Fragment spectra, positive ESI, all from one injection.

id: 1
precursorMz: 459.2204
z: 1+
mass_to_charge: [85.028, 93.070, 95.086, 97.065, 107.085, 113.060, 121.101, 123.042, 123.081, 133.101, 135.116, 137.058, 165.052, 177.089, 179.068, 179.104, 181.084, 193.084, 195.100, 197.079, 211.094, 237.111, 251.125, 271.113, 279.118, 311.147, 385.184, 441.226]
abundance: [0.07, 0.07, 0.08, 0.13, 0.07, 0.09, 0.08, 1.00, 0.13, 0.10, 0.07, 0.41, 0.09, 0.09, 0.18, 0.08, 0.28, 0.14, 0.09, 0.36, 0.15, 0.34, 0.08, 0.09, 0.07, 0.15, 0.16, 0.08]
Likely magnesium adduct ion: MgC16H38N3O8Cl+. tR 545 s.

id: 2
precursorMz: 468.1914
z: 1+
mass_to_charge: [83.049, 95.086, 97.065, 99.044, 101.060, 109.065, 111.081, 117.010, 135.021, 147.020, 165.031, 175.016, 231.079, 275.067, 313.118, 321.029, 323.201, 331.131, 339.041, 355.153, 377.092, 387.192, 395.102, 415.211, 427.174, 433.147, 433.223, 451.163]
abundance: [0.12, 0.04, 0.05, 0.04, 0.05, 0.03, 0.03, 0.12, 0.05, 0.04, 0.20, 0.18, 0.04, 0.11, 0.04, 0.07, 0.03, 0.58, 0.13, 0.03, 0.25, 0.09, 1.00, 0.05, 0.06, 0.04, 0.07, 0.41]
By mass alone: 97.065 C6H9O+, 83.049 C5H7O+. tR 479 s.

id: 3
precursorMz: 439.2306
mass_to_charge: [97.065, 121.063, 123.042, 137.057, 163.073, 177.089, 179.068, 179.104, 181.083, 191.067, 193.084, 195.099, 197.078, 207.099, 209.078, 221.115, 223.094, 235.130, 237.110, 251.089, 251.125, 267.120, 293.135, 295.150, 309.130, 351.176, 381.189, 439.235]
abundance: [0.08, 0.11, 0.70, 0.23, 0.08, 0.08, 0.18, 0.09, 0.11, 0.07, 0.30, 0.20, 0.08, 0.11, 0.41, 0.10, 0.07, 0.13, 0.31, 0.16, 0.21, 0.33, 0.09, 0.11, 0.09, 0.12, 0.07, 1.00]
By mass alone: 97.065 C6H9O+. Ranked ion formulas (unconfirmed): C21H36NaO8+, score 0.29. tR 750 s.

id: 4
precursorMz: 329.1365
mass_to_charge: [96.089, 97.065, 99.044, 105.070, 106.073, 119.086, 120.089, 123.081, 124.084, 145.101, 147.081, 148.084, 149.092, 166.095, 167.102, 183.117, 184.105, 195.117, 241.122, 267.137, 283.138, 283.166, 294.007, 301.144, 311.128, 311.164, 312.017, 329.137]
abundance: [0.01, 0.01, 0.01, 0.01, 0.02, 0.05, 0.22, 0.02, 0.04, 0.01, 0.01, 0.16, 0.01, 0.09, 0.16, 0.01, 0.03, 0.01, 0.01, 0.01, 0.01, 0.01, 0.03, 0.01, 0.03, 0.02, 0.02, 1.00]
By mass alone: 119.086 C9H11+. tR 413 s.

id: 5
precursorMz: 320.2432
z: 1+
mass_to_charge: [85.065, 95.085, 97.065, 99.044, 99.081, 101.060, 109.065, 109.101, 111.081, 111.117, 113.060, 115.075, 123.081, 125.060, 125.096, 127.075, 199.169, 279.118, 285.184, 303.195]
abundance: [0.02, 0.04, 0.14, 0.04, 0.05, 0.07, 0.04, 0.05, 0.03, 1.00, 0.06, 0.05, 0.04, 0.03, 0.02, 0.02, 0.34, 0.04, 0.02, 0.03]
Ion formula probably C16H34NO5+. tR 602 s.
Assigned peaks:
  97.065: C6H9O+
  99.044: C5H7O2+
  99.081: C6H11O+
  101.060: C5H9O2+
  109.101: C8H13+
  111.117: C8H15+
  113.060: C6H9O2+
  115.075: C6H11O2+
  199.169: C12H23O2+

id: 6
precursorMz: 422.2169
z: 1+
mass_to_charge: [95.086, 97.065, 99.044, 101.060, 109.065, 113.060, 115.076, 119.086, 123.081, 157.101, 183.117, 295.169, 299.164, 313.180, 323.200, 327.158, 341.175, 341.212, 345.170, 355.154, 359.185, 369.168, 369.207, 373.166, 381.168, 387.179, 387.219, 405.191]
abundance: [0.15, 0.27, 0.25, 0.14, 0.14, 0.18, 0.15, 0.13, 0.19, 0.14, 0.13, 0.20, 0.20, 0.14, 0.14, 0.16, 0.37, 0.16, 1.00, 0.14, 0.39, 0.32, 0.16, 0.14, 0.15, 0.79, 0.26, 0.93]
Ion C22H32NO7+, likely [M+NH4]+ of C22H28O7; structure open. tR 470 s.
Assigned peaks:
  95.086: C7H11+
  97.065: C6H9O+
  99.044: C5H7O2+
  101.060: C5H9O2+
  109.065: C7H9O+
  113.060: C6H9O2+
  115.076: C6H11O2+
  119.086: C9H11+
  157.101: C12H13+
  183.117: C14H15+
  295.169: C20H23O2+
  299.164: C19H23O3+
  313.180: C20H25O3+
  327.158: C20H23O4+ (C2H9NO3 lost)
  341.175: C21H25O4+ (CH7NO3 lost)
  345.170: C20H25O5+ (C2H7NO2 lost)
  355.154: C21H23O5+ (CH9NO2 lost)
  359.185: C21H27O5+ (CH5NO2 lost)
  405.191: C22H29O7+ (NH3 lost)

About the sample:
Source given for the study: environmental samples
Acquired on: Q Exactive
Extract: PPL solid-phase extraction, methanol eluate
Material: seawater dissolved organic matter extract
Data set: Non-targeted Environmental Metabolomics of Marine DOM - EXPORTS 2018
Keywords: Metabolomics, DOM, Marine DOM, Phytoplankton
